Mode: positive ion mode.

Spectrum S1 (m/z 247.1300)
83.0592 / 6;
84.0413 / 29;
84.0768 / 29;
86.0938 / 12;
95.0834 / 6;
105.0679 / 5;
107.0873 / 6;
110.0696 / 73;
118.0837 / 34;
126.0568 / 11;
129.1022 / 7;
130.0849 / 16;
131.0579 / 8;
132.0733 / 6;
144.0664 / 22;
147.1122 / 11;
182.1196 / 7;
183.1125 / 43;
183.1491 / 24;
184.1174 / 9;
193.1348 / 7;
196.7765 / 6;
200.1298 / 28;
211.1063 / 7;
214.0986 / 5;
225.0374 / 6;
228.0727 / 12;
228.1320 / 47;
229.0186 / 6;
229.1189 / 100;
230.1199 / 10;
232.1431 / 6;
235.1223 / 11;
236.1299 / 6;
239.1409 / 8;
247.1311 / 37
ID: Ion formula probably C10H19N2O5+. A better scan would help confirm this. Eluted at 0.6 min.

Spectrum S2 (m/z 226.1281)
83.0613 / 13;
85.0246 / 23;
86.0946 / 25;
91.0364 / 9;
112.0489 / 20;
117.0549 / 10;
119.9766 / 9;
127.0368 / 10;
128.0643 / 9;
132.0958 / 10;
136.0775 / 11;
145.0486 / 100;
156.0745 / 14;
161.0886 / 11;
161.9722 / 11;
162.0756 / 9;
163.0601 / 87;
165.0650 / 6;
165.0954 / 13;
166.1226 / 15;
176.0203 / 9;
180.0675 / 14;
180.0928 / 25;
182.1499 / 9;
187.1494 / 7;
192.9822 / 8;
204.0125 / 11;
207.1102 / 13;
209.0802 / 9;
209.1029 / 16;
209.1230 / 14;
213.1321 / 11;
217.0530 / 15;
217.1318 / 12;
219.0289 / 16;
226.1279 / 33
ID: Tentatively Eleutheroside C, CCOC1OC(CO)C(O)C(O)C1O or a related isomer (C8H16O6, [M+NH4]+). Some main peaks are unassigned, so the spectrum may be mixed. Eluted at 0.6 min.

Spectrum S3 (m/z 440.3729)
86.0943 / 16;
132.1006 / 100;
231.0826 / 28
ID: Tentative formulas, best first: C26H50NO4+ (score 0.56, explains 39%). Top candidate: [M+H]+ of C26H49NO4. Eluted at 0.6 min.

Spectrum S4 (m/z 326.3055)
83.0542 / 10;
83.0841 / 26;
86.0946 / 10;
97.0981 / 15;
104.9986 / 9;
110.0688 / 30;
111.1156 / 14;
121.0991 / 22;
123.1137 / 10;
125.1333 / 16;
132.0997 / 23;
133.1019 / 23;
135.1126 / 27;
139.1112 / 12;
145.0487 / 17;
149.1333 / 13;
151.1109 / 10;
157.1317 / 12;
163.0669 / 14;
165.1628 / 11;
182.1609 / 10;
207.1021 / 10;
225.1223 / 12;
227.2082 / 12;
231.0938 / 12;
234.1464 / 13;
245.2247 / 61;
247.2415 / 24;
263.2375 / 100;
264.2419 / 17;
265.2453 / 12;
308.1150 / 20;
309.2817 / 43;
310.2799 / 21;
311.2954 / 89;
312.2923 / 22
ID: The ion is C20H40NO2+. Eluted at 0.6 min.

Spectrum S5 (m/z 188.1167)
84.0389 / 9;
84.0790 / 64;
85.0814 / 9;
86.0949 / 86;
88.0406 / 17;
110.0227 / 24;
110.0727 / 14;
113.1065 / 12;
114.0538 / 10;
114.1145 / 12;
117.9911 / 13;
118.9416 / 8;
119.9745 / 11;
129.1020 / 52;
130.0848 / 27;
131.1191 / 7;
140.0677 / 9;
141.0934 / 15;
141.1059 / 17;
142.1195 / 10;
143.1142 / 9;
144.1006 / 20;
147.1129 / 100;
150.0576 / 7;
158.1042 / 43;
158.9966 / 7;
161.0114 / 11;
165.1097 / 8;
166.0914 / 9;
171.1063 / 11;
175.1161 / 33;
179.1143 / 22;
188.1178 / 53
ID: Low-mass fragments fit 129.1020 C6H13N2O+, 113.1065 C6H13N2+. Eluted at 0.7 min.

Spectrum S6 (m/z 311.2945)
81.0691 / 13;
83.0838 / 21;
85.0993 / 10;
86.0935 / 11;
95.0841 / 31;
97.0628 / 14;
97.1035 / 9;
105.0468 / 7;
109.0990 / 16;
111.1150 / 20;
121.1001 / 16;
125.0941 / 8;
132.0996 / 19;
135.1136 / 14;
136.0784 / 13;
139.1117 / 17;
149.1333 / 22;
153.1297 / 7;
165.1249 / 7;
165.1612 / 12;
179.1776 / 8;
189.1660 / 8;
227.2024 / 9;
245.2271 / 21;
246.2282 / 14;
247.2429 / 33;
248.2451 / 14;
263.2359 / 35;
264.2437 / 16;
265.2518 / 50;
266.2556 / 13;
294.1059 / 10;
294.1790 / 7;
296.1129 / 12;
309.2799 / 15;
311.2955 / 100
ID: Mass differences fit C2H6O to 265.2518. Low-mass fragments fit 139.1117 C9H15O+, 81.0691 C6H9+. Eluted at 0.7 min.

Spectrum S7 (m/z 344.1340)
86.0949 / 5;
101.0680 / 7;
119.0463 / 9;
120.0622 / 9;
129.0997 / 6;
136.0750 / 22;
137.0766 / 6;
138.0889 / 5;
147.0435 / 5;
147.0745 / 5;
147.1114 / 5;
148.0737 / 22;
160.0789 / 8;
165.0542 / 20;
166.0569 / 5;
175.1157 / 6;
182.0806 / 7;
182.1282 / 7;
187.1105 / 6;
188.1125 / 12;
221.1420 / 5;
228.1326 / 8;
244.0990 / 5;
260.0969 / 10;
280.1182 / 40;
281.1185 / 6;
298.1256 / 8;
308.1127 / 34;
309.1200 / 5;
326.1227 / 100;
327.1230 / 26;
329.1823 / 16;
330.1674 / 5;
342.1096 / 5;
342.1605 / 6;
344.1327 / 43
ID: Ion formula probably C15H22NO8+. Eluted at 0.7 min.
Structure candidates for C15H21NO8 [M+H]+, most likely first: 0.10 N-(1-deoxy-fructopyranos-1-yl)-tyrosine betaine, O=C(O)C(Cc1ccc(O)cc1)NCC1(O)OCC(O)C(O)C1O; 0.10 N-Fructosyl tyrosine, O=C(O)C(Cc1ccc(O)cc1)NCC1(O)OC(CO)C(O)C1O; 0.03 O=C(O)C(Cc1ccc(O)cc1)NCC(=O)C(O)C(O)C(O)CO; 0.77 none of these
Assigned peaks: 136.0750 C8H10NO+; 147.0435 C9H7O2+; 165.0542 C9H9O3+; 182.0806 C9H12NO3+; 187.1105 C13H15O+; 280.1182 C14H18NO5+; 298.1256 C14H20NO6+; 308.1127 C15H18NO6+; 326.1227 C15H20NO7+; 344.1327 C15H22NO8+ (precursor)

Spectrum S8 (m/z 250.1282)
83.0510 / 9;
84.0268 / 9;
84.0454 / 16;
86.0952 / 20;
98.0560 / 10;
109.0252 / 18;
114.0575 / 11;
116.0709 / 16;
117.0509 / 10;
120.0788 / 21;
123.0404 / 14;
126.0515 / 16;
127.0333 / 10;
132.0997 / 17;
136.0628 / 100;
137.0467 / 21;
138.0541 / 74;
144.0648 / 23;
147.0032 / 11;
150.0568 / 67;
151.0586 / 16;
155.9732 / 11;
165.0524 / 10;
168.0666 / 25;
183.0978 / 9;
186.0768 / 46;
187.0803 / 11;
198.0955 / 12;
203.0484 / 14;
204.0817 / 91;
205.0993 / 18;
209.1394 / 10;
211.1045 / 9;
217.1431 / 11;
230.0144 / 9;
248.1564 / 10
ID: Ion formula probably C10H20NO6+. Some main peaks are unassigned, so the spectrum may be mixed. Eluted at 0.7 min.

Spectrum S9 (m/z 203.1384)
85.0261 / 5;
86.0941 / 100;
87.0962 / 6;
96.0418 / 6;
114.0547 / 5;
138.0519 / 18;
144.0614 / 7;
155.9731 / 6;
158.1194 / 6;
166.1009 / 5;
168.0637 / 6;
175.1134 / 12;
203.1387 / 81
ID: Ion formula probably C9H19N2O3+. Some main peaks are unassigned, so the spectrum may be mixed. Eluted at 0.7 min.

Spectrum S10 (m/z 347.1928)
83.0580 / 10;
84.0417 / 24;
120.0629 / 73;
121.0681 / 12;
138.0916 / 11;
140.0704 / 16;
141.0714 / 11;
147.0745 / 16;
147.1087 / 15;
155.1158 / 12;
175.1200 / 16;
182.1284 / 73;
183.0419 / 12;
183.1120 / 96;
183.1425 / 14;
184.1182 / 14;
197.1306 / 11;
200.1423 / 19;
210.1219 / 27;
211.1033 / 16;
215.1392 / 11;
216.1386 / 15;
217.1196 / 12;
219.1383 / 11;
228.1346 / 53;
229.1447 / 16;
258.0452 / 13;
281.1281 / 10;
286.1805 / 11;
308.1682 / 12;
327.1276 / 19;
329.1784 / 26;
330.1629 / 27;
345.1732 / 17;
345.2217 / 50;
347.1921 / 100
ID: Ion formula probably C14H27N4O6+. Eluted at 0.8 min.
Structure candidates for C14H26N4O6 [M+H]+, most likely first: 0.12 Gln-Val-Thr, CC(C)C(NC(=O)C(N)CCC(N)=O)C(=O)NC(C(=O)O)C(C)O; 0.05 CC(C)C(NC(=O)C(CCN)NC=O)C(=O)NC(C(=O)O)C(C)O (in silico); 0.83 none of these
Assigned peaks: 138.0916 C8H12NO+; 140.0704 C7H10NO2+; 182.1284 C9H16N3O+; 183.1120 C9H15N2O2+; 210.1219 C10H16N3O2+; 211.1033 C5H15N4O5+; 215.1392 C10H19N2O3+; 217.1196 C12H15N3O+•; 229.1447 C13H17N4+; 330.1629 C14H24N3O6+; 347.1921 C14H27N4O6+ (precursor)

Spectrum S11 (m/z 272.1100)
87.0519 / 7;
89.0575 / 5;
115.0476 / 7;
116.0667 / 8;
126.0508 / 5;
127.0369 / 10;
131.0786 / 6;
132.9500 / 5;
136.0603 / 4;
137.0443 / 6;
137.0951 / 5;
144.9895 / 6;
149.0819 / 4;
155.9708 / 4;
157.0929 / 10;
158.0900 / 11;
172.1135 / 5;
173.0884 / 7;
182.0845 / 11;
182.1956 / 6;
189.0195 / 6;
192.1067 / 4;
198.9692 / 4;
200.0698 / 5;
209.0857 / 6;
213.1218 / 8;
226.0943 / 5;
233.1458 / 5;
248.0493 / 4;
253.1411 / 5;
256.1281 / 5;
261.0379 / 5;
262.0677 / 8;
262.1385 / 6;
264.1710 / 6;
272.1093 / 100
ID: Ion formula probably C10H19NNaO6+. Another ion of the same compound would help confirm this. Eluted at 0.8 min.

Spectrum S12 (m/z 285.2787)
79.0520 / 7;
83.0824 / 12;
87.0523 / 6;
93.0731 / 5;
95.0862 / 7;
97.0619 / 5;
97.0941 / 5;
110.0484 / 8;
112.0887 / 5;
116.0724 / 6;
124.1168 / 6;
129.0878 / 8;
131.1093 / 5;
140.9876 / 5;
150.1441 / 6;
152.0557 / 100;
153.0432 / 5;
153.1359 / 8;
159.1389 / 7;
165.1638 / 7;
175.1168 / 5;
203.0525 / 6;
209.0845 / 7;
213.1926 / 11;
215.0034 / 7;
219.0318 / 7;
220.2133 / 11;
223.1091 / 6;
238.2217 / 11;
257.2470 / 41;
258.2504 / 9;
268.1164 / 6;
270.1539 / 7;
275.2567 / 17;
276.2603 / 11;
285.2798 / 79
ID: Mass differences fit C2H4 to 257.2470. Eluted at 0.8 min.

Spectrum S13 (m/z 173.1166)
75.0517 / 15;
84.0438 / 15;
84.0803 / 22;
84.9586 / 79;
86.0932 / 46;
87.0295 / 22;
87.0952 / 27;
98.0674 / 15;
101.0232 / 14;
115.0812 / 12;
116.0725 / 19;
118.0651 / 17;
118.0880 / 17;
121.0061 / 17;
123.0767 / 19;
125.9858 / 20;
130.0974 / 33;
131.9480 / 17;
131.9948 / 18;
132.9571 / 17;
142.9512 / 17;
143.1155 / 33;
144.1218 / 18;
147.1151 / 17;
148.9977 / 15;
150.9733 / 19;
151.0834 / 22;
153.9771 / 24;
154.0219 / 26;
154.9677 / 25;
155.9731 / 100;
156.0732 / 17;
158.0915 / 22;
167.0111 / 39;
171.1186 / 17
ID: Low-mass fragments fit 158.0915 C6H12N3O2+, 101.0232 C4H5O3+. Eluted at 0.8 min.

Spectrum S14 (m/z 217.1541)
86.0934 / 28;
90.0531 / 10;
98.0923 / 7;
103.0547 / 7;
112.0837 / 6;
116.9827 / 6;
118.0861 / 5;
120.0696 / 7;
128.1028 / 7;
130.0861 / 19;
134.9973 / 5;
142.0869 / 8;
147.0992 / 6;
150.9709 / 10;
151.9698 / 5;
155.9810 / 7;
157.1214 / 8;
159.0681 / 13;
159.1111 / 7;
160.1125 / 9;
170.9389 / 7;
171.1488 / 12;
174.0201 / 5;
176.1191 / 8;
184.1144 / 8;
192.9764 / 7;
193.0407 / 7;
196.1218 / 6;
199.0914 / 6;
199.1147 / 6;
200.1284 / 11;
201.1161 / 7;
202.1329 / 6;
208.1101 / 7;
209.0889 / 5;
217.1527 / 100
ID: Ion formula probably C10H21N2O3+. A better scan would help confirm this. Eluted at 0.8 min.

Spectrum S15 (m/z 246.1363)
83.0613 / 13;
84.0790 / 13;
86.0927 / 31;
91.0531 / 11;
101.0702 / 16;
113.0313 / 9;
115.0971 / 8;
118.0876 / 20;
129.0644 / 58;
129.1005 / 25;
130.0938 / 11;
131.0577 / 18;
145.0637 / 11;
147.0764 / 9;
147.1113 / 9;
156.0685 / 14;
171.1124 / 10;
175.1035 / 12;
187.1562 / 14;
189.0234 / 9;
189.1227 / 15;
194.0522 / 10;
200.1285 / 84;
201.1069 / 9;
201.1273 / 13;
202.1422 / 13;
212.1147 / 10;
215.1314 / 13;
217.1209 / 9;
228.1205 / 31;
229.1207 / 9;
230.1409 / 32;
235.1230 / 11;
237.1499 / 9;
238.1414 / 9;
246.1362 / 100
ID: Low-mass fragments fit 115.0971 C4H11N4+, 101.0702 C4H9N2O+. Eluted at 0.8 min.

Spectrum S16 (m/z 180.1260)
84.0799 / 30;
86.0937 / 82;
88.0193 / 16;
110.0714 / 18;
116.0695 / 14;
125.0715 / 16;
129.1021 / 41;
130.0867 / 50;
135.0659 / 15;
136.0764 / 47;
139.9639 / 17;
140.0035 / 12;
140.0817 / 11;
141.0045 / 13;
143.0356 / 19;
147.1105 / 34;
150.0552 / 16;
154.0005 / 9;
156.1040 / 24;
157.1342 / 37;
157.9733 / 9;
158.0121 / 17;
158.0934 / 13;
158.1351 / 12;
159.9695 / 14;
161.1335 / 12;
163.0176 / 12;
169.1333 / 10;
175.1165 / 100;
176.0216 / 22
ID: Unassigned. Eluted at 0.8 min.

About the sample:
Sample origin: Mus musculus
Mass spectrometer: maXis
Preparation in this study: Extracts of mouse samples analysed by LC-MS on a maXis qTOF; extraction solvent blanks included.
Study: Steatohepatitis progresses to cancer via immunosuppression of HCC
Keywords: HCC, NAFLD, NASH
